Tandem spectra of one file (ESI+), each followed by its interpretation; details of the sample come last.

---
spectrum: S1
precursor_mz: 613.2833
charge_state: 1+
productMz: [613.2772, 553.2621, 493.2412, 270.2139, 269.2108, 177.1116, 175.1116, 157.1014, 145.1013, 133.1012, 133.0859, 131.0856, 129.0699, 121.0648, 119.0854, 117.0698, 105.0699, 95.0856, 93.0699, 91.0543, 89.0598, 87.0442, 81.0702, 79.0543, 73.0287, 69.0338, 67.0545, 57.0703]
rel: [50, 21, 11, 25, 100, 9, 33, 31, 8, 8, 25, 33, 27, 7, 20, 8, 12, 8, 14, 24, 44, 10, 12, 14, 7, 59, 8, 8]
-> Tentative composition C28H46NaO13+. Another ion of the same compound would help confirm this. RT = 5.7 min.
Annotated peaks: 57.0703: C4H9+ | 67.0545: C5H7+ | 69.0338: C4H5O+ | 73.0287: C3H5O2+ | 79.0543: C6H7+ | 81.0702: C6H9+ | 87.0442: C4H7O2+ | 89.0598: C4H9O2+ | 91.0543: C7H7+ | 93.0699: C7H9+ | 95.0856: C7H11+ | 105.0699: C8H9+ | 117.0698: C9H9+ | 119.0854: C9H11+ | 121.0648: C8H9O+ | 129.0699: C10H9+ | 131.0856: C10H11+ | 145.1013: C11H13+ | 157.1014: C12H13+ | 175.1116: C12H15O+ | 177.1116: C8H17O4+ | 269.2108: C16H29O3+ | 553.2621: C26H42NaO11+ (C2H4O2 lost) | 613.2772: precursor

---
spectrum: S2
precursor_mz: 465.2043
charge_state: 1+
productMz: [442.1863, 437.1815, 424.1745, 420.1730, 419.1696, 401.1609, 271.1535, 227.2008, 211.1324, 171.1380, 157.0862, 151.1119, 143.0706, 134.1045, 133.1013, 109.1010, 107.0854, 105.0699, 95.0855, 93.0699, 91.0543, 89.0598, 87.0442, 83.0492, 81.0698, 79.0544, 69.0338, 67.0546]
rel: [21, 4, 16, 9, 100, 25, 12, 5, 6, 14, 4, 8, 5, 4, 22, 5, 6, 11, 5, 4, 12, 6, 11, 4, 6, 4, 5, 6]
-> By mass alone: 171.1380 C10H19O2+, 151.1119 C10H15O+, 107.0854 C8H11+, 105.0699 C8H9+, 91.0543 C7H7+, 89.0598 C4H9O2+, 87.0442 C4H7O2+, 81.0698 C6H9+, 69.0338 C4H5O+, 67.0546 C5H7+. No confident formula. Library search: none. RT = 5.7 min

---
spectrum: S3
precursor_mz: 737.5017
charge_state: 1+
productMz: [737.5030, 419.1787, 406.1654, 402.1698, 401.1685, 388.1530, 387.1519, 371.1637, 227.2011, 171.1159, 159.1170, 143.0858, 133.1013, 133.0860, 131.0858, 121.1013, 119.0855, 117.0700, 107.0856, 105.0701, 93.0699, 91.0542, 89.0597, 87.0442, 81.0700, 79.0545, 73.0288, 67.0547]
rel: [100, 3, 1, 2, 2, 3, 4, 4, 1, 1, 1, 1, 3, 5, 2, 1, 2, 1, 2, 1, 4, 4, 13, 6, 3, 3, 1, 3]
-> Likely PPG (12), CC(O)COC(C)COC(C)COC(C)COC(C)COC(C)COC(C)COC(C)COC(C)COC(C)COC(C)COC(C)CO (C36H74O13, [M+Na]+). Class: Organooxygen compounds. Another ion of the same compound would help confirm this. RT = 5.8 min.
Annotated peaks: 67.0547: C5H7+ | 73.0288: C3H5O2+ | 79.0545: C6H7+ | 81.0700: C6H9+ | 87.0442: C4H7O2+ | 89.0597: C4H9O2+ (*COC(C)CO) | 91.0542: C7H7+ | 93.0699: C7H9+ | 105.0701: C8H9+ | 107.0856: C8H11+ | 117.0700: C9H9+ | 119.0855: C9H11+ | 121.1013: C9H13+ | 131.0858: C10H11+ | 143.0858: C11H11+ | 159.1170: C12H15+ | 171.1159: C13H15+ | 227.2011: C14H27O2+ | 737.5030: precursor

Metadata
Organism: Homo sapiens
Mass spectrometer: Q Exactive
Study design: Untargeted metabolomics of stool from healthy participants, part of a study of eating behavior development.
This injection: extract: ethanol-water (9:1); method: C18 RP-UHPLC, Q Exactive, positive mode; material: stool; clinical group: healthy
Project: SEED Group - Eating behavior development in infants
